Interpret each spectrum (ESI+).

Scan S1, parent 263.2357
95.085[11] <C7H11+>
109.101[12] <C8H13+>
121.101[4] <C9H13+>
123.117[8] <C9H15+>
135.116[4] <C10H15+>
137.132[4] <C10H17+>
147.116[3] <C11H15+>
149.132[4] <C11H17+>
161.132[4] <C12H17+>
163.148[4] <C12H19+>
165.163[4] <C12H21+>
175.148[3] <C13H19+>
245.226[21] <C18H29+>
263.236[100] <precursor>
Result: Probably FA 18:2, C18H32O2, as [M+H-H2O]+. Retention time: 1524 s.

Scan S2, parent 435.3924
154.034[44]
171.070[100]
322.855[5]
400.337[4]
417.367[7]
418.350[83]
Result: Tentative composition C27H51N2O2+. A better scan would help confirm this. Much of the strong signal is not assigned to this ion. Retention time: 1526 s.

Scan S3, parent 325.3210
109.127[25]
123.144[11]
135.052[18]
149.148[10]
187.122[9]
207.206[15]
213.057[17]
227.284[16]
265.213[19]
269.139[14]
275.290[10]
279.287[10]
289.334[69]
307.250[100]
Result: Tentative composition C20H41N2O+. A better scan would help confirm this. Retention time: 1535 s.

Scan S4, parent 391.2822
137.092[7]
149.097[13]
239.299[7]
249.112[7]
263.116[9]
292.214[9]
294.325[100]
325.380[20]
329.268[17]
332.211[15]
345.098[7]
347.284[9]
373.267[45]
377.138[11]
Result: Tentative composition C24H39O4+. Retention time: 1547 s.

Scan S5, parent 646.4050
95.085[4]
121.065[3]
123.080[11] <C8H11O+>
137.096[7] <C9H13O+>
147.080[4]
165.091[52] <C10H13O2+>
183.101[21] <C10H15O3+>
239.127[20] <C13H19O4+>
267.267[4] <C18H35O+>
310.310[4]
341.304[71] <C21H41O3+>
395.315[50] <C24H43O4+>
505.388[100] <C31H53O5+>
Result: Tentative composition C33H61NO9P+. Retention time: 1552 s.

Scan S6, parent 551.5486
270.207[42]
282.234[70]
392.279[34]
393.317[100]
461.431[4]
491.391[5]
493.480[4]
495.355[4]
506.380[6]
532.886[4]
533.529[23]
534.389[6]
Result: Tentative composition C35H71N2O2+. A better scan would help confirm this. Retention time: 1554 s.

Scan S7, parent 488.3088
145.997[4]
176.992[22] <C3H7NaO5P+>
195.002[4]
427.257[5] <C21H41NaO5P+>
445.267[100] <C21H43NaO6P+>
488.308[5] <precursor>
Result: Probably LPE O-18:1, C23H48NO6P, as [M+Na]+. Retention time: 1557 s.

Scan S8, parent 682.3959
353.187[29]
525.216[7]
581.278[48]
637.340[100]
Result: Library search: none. Tentative formulas, best first: C30H61NNaO14+ (score 0.13, explains 100%). Precursor loses C2H7N to 637.340. Retention time: 1559 s.

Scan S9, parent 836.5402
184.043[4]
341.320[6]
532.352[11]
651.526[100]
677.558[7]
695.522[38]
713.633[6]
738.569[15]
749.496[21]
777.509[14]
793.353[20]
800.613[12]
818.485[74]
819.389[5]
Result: Probably PS 40:6, C46H78NO10P, as [M+H]+. Retention time: 1563 s.

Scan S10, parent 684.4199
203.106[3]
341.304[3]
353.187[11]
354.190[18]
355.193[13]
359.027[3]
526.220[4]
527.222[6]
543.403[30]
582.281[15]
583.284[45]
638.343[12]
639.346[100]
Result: Tentative composition C36H63NO9P+. A better scan would help confirm this. Much of the strong signal is not assigned to this ion. Retention time: 1573 s.

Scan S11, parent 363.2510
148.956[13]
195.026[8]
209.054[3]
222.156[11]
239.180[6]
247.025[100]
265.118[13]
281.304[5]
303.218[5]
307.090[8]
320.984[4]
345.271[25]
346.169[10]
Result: Composition C22H35O4+; not identified further. A better scan would help confirm this. Much of the strong signal is not assigned to this ion. Retention time: 1576 s.

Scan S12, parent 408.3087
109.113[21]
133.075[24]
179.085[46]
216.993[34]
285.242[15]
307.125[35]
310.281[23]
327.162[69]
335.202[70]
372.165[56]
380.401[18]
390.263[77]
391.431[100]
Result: Tentative composition C24H42NO4+. A better scan would help confirm this. Retention time: 1580 s.

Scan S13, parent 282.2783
95.085[11] <C7H11+>
97.101[15] <C7H13+>
109.101[9] <C8H13+>
111.117[11] <C8H15+>
114.091[12] <C6H12NO+>
121.101[9] <C9H13+>
128.107[10] <C7H14NO+>
135.117[13] <C10H15+>
142.122[8] <C8H16NO+>
149.132[12] <C11H17+>
163.148[8]
247.242[38] <C18H31+>
265.252[33] <C18H33O+>
282.279[100] <precursor>
Result: A weak lead: FA 18:1 amide, C18H35NO, [M+H]+. Retention time: 1580 s.

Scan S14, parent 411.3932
142.159[24] <C9H20N+>
172.169[11] <C10H22NO+>
184.169[28] <C11H22NO+>
282.242[89] <C17H32NO2+>
313.321[100] <C19H41N2O+>
Result: C25H51N2O2+; most likely C25H50N2O2 as [M+H]+. No structure assigned. Retention time: 1582 s.

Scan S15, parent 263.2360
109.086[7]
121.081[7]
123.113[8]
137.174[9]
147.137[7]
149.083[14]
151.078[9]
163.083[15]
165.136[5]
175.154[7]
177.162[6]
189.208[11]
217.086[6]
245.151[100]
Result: Composition C18H31O+; not identified further. A better scan would help confirm this. Much of the strong signal is not assigned to this ion. Retention time: 1590 s.

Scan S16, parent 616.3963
105.070[8] <C8H9+>
109.065[100] <C7H9O+>
123.080[19] <C8H11O+>
133.064[22] <C9H9O+>
151.075[52] <C9H11O2+>
169.086[6] <C9H13O3+>
225.111[61] <C12H17O4+>
294.315[47] <C20H40N+>
312.325[4]
392.291[31] <C20H43NO4P+>
Result: Tentative composition C32H59NO8P+. Retention time: 1616 s.

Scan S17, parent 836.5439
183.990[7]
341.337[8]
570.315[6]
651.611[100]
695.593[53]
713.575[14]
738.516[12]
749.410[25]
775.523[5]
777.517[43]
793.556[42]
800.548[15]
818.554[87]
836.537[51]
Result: Tentative composition C46H79NO10P+. A better scan would help confirm this. Much of the strong signal is not assigned to this ion. Retention time: 1622 s.

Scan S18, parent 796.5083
364.276[6]
397.199[4]
556.334[5]
655.504[16] <C38H72O6P+>
662.496[4] <C39H68NO7+>
672.498[3]
680.427[7] <C37H63NO8P+>
735.714[4]
737.387[14]
753.492[11] <C41H72NO9P+•>
760.563[17]
778.476[100] <C43H71O10P+•>
779.513[5]
796.499[21]
Result: Composition C43H75NO10P+; not identified further. A better scan would help confirm this. Retention time: 1626 s.

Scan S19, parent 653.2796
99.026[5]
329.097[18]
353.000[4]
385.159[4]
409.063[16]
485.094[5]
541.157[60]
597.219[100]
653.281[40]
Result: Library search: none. Tentative formulas, best first: C36H42N2NaO8+ (score 0.10, explains 94%). Precursor loses C4H8 to 597.219. Retention time: 1633 s.

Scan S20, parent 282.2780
95.085[10] <C7H11+>
97.101[15] <C7H13+>
100.076[7] <C5H10NO+>
109.101[9] <C8H13+>
111.117[11] <C8H15+>
114.091[12] <C6H12NO+>
121.101[9] <C9H13+>
128.107[10] <C7H14NO+>
135.117[12] <C10H15+>
149.132[12] <C11H17+>
163.148[8]
247.241[37] <C18H31+>
265.252[33] <C18H33O+>
282.279[100] <precursor>
Result: A weak lead: FA 18:1 amide, C18H35NO, [M+H]+. Retention time: 1641 s.

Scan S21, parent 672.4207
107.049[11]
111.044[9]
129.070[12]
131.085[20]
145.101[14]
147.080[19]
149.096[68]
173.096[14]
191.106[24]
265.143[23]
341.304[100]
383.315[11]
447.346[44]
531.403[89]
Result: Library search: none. Tentative formulas, best first: C35H63NO9P+ (score 0.47, explains 100%). Precursor loses C2H8NO4P to 531.403. By mass alone: 145.101 C11H13+, 131.085 C10H11+, 129.070 C10H9+, 111.044 C6H7O2+, 107.049 C7H7O+. Retention time: 1643 s.

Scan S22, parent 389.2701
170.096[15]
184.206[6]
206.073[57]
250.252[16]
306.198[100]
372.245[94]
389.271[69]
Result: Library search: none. Tentative formulas, best first: C24H38ClN2+ (score 0.42, explains 100%). Precursor loses NH3 to 372.245. By mass alone: 170.096 C12H12N+. Retention time: 1644 s.

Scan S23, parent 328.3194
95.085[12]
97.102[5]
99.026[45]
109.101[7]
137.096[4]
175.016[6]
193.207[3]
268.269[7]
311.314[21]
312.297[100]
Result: Tentative composition C20H42NO2+. Much of the strong signal is not assigned to this ion. Retention time: 1647 s.

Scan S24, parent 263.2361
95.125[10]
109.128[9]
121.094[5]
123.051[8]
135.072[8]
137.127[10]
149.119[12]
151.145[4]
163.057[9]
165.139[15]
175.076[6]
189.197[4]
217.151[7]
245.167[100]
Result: Composition C18H31O+; not identified further. A better scan would help confirm this. Much of the strong signal is not assigned to this ion. Retention time: 1658 s.

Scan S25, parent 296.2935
95.085[19] <C7H11+>
97.101[27] <C7H13+>
100.075[12] <C5H10NO+>
109.101[18] <C8H13+>
111.117[16] <C8H15+>
114.091[19] <C6H12NO+>
121.101[18] <C9H13+>
128.107[13] <C7H14NO+>
135.116[21] <C10H15+>
149.132[18] <C11H17+>
163.148[12]
261.257[28] <C19H33+>
279.267[19] <C19H35O+>
296.294[100] <precursor>
Result: C19H38NO+; most likely C19H37NO as [M+H]+. No structure assigned. Retention time: 1660 s.

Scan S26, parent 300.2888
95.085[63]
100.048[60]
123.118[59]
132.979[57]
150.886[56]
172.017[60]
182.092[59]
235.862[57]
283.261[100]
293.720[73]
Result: Composition C18H38NO2+; not identified further. Retention time: 1668 s.

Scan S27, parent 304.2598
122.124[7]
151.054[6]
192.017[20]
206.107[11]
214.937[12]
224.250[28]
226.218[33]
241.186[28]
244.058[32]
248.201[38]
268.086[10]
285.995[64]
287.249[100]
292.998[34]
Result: Composition C18H35NNaO+; not identified further. Another ion of the same compound would help confirm this. Retention time: 1670 s.

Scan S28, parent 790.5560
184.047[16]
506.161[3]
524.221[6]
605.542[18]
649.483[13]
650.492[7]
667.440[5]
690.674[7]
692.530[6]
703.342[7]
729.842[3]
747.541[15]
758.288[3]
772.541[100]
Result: Tentative composition C42H81NO10P+. Retention time: 1678 s.

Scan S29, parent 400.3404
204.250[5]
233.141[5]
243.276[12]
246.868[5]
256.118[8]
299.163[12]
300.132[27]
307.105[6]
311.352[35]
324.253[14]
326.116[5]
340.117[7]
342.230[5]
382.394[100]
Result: Tentative composition C23H46NO4+. Much of the strong signal is not assigned to this ion. Retention time: 1679 s.

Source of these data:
Organism or sample type: Mus musculus
Acquired on: LTQ Orbitrap Velos
Study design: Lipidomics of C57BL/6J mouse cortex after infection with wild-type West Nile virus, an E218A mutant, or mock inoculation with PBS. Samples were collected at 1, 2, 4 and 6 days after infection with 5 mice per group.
Sample: treatment: West Nile virus E218A mutant; material: brain cortex; extract: MPLEx chloroform/methanol, lipid phase; method: LC-MS/MS lipidomics, positive mode, C18 150 mm; time: 1 days; strain: C57BL/6J
Dataset: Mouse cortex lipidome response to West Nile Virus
Keywords: omics, lipidomics, WNV
